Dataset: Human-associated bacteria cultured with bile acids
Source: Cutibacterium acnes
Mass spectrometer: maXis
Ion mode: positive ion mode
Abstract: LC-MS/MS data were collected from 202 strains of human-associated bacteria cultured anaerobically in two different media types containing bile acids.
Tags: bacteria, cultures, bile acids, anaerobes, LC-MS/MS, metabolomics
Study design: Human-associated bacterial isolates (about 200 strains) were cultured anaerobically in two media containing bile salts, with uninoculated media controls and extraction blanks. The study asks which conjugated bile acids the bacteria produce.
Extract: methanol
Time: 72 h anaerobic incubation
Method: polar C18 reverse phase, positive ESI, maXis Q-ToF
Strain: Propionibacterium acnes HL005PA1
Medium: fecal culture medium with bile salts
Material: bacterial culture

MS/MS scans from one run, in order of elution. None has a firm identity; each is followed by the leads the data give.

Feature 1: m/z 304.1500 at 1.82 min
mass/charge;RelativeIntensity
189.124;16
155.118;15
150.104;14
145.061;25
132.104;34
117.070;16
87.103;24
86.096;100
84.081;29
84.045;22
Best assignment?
Ion formula C12H22N3O6+; adduct and structure open. A better scan would help confirm this.
Structure candidates for C12H21N3O6 [M+H]+, most likely first: Asp-Gly-Leu, CC(C)CC(NC(=O)CNC(=O)C(N)CC(=O)O)C(=O)O (0.19); Asp-Gly-Ile, CCC(C)C(NC(=O)CNC(=O)C(N)CC(=O)O)C(=O)O (0.05); Gly-Asp-Ile, CCC(C)C(NC(=O)C(CC(=O)O)NC(=O)CN)C(=O)O (0.04); Leu-Gly-Asp, CC(C)CC(N)C(=O)NCC(=O)NC(CC(=O)O)C(=O)O (0.04); something else (0.68)
Peak formulas, by exact mass: 84.045 = C4H6NO+; 84.081 = C5H10N+; 86.096 = C5H12N+; 117.070 = C9H9+; 145.061 = C5H9N2O3+; 150.104 = C10H14O+•; 155.118 = C8H15N2O+; 189.124 = C8H17N2O3+

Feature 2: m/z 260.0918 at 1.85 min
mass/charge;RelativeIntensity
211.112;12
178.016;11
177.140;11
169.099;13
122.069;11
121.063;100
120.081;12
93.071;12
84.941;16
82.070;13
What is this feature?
Best ion formula, uncertain: C14H14NO4+. Much of the strong signal is not assigned to this ion.

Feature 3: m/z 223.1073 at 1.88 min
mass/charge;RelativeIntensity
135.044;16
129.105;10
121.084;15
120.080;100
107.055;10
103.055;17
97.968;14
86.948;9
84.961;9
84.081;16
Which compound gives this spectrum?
Likely formula C11H14N2O3 ([M+H]+, ion C11H15N2O3+). Likely class: Carboxylic acids and derivatives.
Peak formulas, by exact mass: 84.081 = C5H10N+; 103.055 = C8H7+; 120.080 = C8H10N+; 135.044 = C8H7O2+ (C3H8N2O lost)

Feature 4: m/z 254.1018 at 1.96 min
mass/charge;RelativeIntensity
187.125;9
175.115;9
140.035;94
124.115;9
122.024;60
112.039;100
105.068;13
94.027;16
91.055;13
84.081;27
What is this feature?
Likely formula C12H15NO5 ([M+H]+, ion C12H16NO5+).
Peak formulas, by exact mass: 84.081 = C5H10N+; 91.055 = C7H7+; 112.039 = C5H6NO2+; 122.024 = C6H4NO2+; 140.035 = C6H6NO3+

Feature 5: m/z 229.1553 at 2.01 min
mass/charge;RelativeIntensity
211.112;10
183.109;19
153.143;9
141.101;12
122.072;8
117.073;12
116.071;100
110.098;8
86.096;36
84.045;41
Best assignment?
Likely formula C11H20N2O3 ([M+H]+, ion C11H21N2O3+). Likely class: Carboxylic acids and derivatives.
Peak formulas, by exact mass: 84.045 = C4H6NO+; 86.096 = C5H12N+; 116.071 = C5H10NO2+

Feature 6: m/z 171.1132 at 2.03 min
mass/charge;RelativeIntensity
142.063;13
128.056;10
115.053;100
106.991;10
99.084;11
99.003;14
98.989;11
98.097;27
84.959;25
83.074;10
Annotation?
Best ion formula, uncertain: C8H15N2O2+. Much of the strong signal is not assigned to this ion.

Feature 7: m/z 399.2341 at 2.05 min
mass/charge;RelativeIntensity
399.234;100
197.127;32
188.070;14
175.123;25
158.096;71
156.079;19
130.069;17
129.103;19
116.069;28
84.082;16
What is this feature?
Likely Pyroglutamylisoleucylarginine, CCC(C)C(NC(=O)C1CCC(=O)N1)C(=O)NC(CCCN=C(N)N)C(=O)O or a close isomer (C17H30N6O5, [M+H]+). A better scan would help confirm this.
Structure candidates for C17H30N6O5 [M+H]+, most likely first: CC(C)CC(NC(=O)C1CCC(=O)N1)C(=O)NC(CCCN=C(N)N)C(=O)O (0.07); Pyroglutamylisoleucylarginine, CCC(C)C(NC(=O)C1CCC(=O)N1)C(=O)NC(CCCN=C(N)N)C(=O)O (0.07); something else (0.86)
Peak formulas, by exact mass: 129.103 = C6H13N2O+; 158.096 = C11H12N+; 175.123 = C11H15N2+; 188.070 = C11H10NO2+; 197.127 = C8H15N5O+•; 399.234 = C17H31N6O5+ precursor

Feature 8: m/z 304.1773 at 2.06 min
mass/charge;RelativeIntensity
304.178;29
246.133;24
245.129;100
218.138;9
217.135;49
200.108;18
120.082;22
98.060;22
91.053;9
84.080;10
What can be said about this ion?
Likely formula C15H21N5O2 ([M+H]+, ion C15H22N5O2+). A better scan would help confirm this.
Structure candidates for C15H21N5O2 [M+H]+, most likely first: N=C(N)NCCCC1NC(=O)C(Cc2ccccc2)NC1=O (0.18); something else (0.82)
Peak formulas, by exact mass: 84.080 = C5H10N+; 98.060 = C5H8NO+; 217.135 = C13H17N2O+ (C2H5N3O lost); 245.129 = C14H17N2O2+ (CH5N3 lost); 304.178 = C15H22N5O2+ precursor

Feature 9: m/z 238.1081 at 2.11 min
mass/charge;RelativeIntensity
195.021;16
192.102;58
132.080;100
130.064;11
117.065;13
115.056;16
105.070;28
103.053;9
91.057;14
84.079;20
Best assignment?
Likely formula C12H15NO4 ([M+H]+, ion C12H16NO4+). A better scan would help confirm this.
Structure candidates for C12H15NO4 [M+H]+, most likely first: 2-[(2-methoxyacetyl)amino]-3-phenylpropanoic acid, COCC(=O)NC(Cc1ccccc1)C(=O)O (0.13); 3-acetamido-2-hydroxy-4-phenylbutanoic acid, CC(=O)NC(Cc1ccccc1)C(O)C(=O)O (0.03); something else (0.84)
Peak formulas, by exact mass: 103.053 = C8H7+; 105.070 = C8H9+; 132.080 = C9H10N+; 192.102 = C11H14NO2+ (CH2O2 lost)

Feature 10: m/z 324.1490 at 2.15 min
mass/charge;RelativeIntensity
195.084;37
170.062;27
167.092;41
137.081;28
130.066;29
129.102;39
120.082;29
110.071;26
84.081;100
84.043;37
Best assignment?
By mass alone: 110.071 C5H8N3+, 84.081 C5H10N+. Possible markers: 110.071 (histidine immonium), 84.081 (lysine or pipecolate immonium).

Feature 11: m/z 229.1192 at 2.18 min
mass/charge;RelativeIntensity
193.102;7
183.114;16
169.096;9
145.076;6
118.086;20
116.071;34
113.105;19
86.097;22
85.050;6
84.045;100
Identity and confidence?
Likely formula C10H16N2O4 ([M+H]+, ion C10H17N2O4+). Likely class: Carboxylic acids and derivatives.
Peak formulas, by exact mass: 84.045 = C4H6NO+; 86.097 = C5H12N+; 116.071 = C5H10NO2+; 118.086 = C5H12NO2+; 145.076 = C9H9N2+ (CH8O4 lost); 183.114 = C9H15N2O2+ (CH2O2 lost)

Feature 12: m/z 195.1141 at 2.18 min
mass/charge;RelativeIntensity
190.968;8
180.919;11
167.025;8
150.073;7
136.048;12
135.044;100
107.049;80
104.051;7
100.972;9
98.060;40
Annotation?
Ion formula C10H15N2O2+; adduct and structure open. A better scan would help confirm this.
Structure candidates for C10H14N2O2 [M+H]+, most likely first: O=C1C2CCCN2C(=O)C2CCCN12 (0.38); C=CCC1NC(=O)C2CCCN2C1=O (0.04); 3,6-bis(prop-2-enyl)piperazine-2,5-dione, C=CCC1NC(=O)C(CC=C)NC1=O (0.03); something else (0.55)
Peak formulas, by exact mass: 98.060 = C5H8NO+ (C5H7NO lost); 107.049 = C7H7O+ (C3H8N2O lost); 135.044 = C8H7O2+ (C2H8N2 lost)

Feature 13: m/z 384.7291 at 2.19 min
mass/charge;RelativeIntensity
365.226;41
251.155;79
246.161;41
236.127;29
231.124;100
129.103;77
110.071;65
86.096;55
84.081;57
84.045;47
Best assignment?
By mass alone: 129.103 C6H13N2O+, 110.071 C5H8N3+, 86.096 C5H12N+, 84.081 C5H10N+, 84.045 C4H6NO+. Possible markers: 110.071 (histidine immonium), 86.096 (leucine or isoleucine immonium), 84.081 (lysine or pipecolate immonium).

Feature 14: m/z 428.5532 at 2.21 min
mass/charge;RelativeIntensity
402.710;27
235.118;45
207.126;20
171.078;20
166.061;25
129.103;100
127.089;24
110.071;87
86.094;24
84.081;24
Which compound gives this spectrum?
By mass alone: 129.103 C6H13N2O+, 84.081 C5H10N+. Possible markers: 84.081 (lysine or pipecolate immonium).

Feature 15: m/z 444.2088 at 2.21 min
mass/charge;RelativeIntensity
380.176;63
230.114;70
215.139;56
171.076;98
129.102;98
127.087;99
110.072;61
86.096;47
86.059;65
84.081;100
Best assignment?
By mass alone: 171.076 C7H11N2O3+, 127.087 C6H11N2O+, 86.096 C5H12N+, 84.081 C5H10N+. Possible markers: 86.096 (leucine or isoleucine immonium), 84.081 (lysine or pipecolate immonium).

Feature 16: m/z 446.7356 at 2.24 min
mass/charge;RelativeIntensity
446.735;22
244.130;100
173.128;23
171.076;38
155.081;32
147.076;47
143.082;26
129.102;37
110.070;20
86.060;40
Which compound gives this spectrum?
By mass alone: 171.076 C7H11N2O3+, 147.076 C5H11N2O3+, 129.102 C6H13N2O+, 86.060 C4H8NO+.

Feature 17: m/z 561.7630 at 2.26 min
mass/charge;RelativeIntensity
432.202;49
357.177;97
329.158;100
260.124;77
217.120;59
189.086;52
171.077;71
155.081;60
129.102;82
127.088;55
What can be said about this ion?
No annotation.

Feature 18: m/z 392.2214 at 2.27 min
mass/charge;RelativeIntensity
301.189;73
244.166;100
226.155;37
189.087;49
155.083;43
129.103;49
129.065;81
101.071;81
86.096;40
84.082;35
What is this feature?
By mass alone: 129.103 C6H13N2O+, 129.065 C5H9N2O2+, 101.071 C4H9N2O+, 86.096 C5H12N+, 84.082 C5H10N+. Possible markers: 86.096 (leucine or isoleucine immonium), 84.082 (lysine or pipecolate immonium). Tentative formulas, best first: C17H34N3O5S+ (100% of fragment height).

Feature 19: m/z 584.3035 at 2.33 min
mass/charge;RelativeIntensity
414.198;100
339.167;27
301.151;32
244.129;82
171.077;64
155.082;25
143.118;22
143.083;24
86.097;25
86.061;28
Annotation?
Best ion formula, uncertain: C25H42N7O9+.
Peak formulas, by exact mass: 86.061 = C4H8NO+; 86.097 = C5H12N+; 143.083 = C6H11N2O2+; 143.118 = C7H15N2O+; 155.082 = C7H11N2O2+; 171.077 = C7H11N2O3+; 244.129 = C10H18N3O4+; 339.167 = C15H23N4O5+; 414.198 = C17H28N5O7+

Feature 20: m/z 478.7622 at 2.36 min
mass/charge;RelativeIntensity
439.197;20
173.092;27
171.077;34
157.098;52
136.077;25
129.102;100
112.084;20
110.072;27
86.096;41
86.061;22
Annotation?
By mass alone: 173.092 C7H13N2O3+, 86.096 C5H12N+, 86.061 C4H8NO+. Possible markers: 86.096 (leucine or isoleucine immonium).

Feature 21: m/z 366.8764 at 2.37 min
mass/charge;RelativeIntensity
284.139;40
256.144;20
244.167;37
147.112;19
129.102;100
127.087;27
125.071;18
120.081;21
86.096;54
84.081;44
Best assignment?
By mass alone: 147.112 C6H15N2O2+, 125.071 C6H9N2O+, 120.081 C8H10N+, 86.096 C5H12N+, 84.081 C5H10N+. Possible markers: 120.081 (phenylalanine immonium), 86.096 (leucine or isoleucine immonium), 84.081 (lysine or pipecolate immonium).

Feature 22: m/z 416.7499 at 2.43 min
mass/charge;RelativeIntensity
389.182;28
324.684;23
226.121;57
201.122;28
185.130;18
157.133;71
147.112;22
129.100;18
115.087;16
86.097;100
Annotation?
By mass alone: 147.112 C6H15N2O2+, 115.087 C5H11N2O+, 86.097 C5H12N+. Possible markers: 86.097 (leucine or isoleucine immonium).

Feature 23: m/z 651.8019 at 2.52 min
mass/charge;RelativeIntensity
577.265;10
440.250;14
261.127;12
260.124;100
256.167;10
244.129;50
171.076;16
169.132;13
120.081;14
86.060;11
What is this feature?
By mass alone: 171.076 C7H11N2O3+, 120.081 C8H10N+, 86.060 C4H8NO+.

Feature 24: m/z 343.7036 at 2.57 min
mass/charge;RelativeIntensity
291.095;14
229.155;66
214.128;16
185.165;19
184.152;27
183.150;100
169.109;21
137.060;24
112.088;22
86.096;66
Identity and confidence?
By mass alone: 86.096 C5H12N+. Possible markers: 86.096 (leucine or isoleucine immonium).

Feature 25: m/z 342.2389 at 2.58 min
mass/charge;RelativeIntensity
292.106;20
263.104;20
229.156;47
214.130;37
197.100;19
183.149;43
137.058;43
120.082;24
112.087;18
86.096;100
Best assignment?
Likely formula C17H31N3O4 ([M+H]+, ion C17H32N3O4+).
Structure candidates for C17H31N3O4 [M+H]+, most likely first: diprotin A, CCC(C)C(N)C(=O)N1CCCC1C(=O)NC(C(=O)O)C(C)CC (0.09); Leu-Pro-Ile, CCC(C)C(NC(=O)C1CCCN1C(=O)C(N)CC(C)C)C(=O)O (0.07); something else (0.84)
Peak formulas, by exact mass: 86.096 = C5H12N+; 112.087 = C5H10N3+; 137.058 = C6H7N3O+•; 183.149 = C10H19N2O+; 229.156 = C11H21N2O3+

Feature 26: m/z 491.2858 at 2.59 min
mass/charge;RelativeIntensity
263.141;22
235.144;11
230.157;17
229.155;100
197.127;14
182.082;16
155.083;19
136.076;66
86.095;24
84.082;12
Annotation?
Best ion formula, uncertain: C25H39N4O6+.
Structure candidates for C25H38N4O6 [M+H]+, most likely first: tyrosyl-l-valyl-l-prolyl-l-leucine, CC(C)CC(NC(=O)C1CCCN1C(=O)C(NC(=O)C(N)Cc1ccc(O)cc1)C(C)C)C(=O)O (0.34); something else (0.66)
Peak formulas, by exact mass: 84.082 = C5H10N+; 136.076 = C8H10NO+; 182.082 = C9H12NO3+; 229.155 = C11H21N2O3+; 235.144 = C13H19N2O2+; 263.141 = C14H19N2O3+

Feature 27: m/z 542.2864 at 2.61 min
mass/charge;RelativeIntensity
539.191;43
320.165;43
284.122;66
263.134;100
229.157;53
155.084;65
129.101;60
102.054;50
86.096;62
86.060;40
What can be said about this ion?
By mass alone: 86.096 C5H12N+, 86.060 C4H8NO+. Possible markers: 86.096 (leucine or isoleucine immonium).

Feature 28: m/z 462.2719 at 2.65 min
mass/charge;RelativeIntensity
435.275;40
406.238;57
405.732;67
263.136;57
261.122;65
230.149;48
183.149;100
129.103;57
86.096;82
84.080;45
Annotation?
By mass alone: 129.103 C6H13N2O+, 86.096 C5H12N+, 84.080 C5H10N+. Possible markers: 86.096 (leucine or isoleucine immonium), 84.080 (lysine or pipecolate immonium).

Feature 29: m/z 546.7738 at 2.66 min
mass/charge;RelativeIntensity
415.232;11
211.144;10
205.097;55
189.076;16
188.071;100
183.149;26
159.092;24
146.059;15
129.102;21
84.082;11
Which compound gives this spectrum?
By mass alone: 84.082 C5H10N+.

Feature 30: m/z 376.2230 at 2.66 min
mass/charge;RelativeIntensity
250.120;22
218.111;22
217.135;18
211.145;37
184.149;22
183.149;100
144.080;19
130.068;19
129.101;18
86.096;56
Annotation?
Best ion formula, uncertain: C20H30N3O4+.

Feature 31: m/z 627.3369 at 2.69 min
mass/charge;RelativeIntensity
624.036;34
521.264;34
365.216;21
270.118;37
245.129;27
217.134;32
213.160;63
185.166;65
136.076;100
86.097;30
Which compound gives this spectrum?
By mass alone: 86.097 C5H12N+. Possible markers: 86.097 (leucine or isoleucine immonium).

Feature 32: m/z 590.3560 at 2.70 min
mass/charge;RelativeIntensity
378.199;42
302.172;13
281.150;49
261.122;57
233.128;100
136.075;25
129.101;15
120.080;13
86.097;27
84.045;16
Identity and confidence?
Best ion formula, uncertain: C30H48N5O7+.
Structure candidates for C30H47N5O7 [M+H]+, most likely first: CC(C)CC(N)C(=O)NC(C(=O)N1CCCC1C(=O)NC(Cc1ccc(O)cc1)C(=O)NC(C(=O)O)C(C)C)C(C)C (in silico) (0.10); something else (0.90)
Peak formulas, by exact mass: 84.045 = C4H6NO+; 86.097 = C5H12N+; 136.075 = C6H8N4+•; 233.128 = C13H17N2O2+; 281.150 = C14H21N2O4+; 302.172 = C13H24N3O5+; 378.199 = C14H28N5O7+

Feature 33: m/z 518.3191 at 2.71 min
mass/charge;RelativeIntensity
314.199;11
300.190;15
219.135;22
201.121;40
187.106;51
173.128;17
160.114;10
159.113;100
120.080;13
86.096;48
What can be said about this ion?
Best ion formula, uncertain: C23H44N5O8+.
Structure candidates for C23H43N5O8 [M+H]+, most likely first: CC(C)CC(NC(=O)C(CO)NC(=O)C(NC(=O)C(NC(=O)C(N)C(C)C)C(C)O)C(C)C)C(=O)O (0.08); CC(C)CC(N)C(=O)NC(CO)C(=O)NC(C(=O)NC(C(=O)NC(C(=O)O)C(C)O)C(C)C)C(C)C (in silico) (0.04); something else (0.88)
Peak formulas, by exact mass: 86.096 = C5H12N+; 120.080 = C8H10N+; 159.113 = C7H15N2O2+; 173.128 = C8H17N2O2+; 219.135 = C9H19N2O4+; 300.190 = C9H26N5O6+

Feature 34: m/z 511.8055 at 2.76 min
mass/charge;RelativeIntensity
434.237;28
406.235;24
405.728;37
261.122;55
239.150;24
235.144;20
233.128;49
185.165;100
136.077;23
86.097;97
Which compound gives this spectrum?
By mass alone: 136.077 C8H10NO+, 86.097 C5H12N+. Possible markers: 136.077 (tyrosine immonium), 86.097 (leucine or isoleucine immonium).
